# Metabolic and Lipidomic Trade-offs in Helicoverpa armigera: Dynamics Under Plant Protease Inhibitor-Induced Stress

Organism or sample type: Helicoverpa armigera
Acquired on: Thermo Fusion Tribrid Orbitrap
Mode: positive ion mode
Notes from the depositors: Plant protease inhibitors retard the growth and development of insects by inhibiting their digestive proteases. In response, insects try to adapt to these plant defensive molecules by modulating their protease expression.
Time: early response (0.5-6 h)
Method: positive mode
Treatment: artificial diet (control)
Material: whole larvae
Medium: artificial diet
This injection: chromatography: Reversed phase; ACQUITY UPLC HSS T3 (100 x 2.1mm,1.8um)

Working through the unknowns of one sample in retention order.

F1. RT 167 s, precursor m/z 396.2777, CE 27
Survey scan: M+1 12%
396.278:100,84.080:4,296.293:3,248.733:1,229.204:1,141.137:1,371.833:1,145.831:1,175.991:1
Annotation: Fragments with one fitting formula: 141.137 C8H17N2+, 84.080 C5H10N+. Formula: undetermined. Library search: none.

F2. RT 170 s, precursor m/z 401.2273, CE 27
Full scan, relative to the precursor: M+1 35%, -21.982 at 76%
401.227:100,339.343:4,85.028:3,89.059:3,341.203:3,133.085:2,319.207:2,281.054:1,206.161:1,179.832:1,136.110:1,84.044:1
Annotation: Composition C22H34NaO5+; not identified further. Another ion of the same compound would help confirm this.

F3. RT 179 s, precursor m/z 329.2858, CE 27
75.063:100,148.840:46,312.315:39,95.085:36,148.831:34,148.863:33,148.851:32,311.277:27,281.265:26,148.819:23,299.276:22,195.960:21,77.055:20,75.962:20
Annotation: Best ion formula, uncertain: C19H38NO3+. The selected precursor is its M+1 isotope peak.

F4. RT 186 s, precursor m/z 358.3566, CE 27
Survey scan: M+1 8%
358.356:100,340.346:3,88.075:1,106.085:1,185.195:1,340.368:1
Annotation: Losses from the precursor: H2O to 340.346. Fragments with one fitting formula: 106.085 C4H12NO2+, 88.075 C4H10NO+. Formula: undetermined. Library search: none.

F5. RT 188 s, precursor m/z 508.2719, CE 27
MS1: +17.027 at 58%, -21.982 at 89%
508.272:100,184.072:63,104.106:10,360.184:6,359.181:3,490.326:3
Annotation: Fragments with one fitting formula: 104.106 C5H14NO+. Formula: undetermined. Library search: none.

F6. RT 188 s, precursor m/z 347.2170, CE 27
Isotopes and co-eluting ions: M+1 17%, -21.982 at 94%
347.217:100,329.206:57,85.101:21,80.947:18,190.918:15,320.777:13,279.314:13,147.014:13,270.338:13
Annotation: Losses from the precursor: H2O to 329.206. Fragments with one fitting formula: 85.101 C6H13+. Formula: undetermined. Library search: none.

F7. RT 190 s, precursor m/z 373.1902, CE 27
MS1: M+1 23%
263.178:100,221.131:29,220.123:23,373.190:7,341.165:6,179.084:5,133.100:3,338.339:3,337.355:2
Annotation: Tentative formulas, best first: C24H25N2O2+, score 0.49. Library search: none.

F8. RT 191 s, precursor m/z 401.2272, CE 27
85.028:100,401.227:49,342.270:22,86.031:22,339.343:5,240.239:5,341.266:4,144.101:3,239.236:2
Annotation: Fragments with one fitting formula: 85.028 C4H5O2+. Tentative formulas, best first: C19H33N2O7+, score 0.09. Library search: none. The spectrum may be mixed.
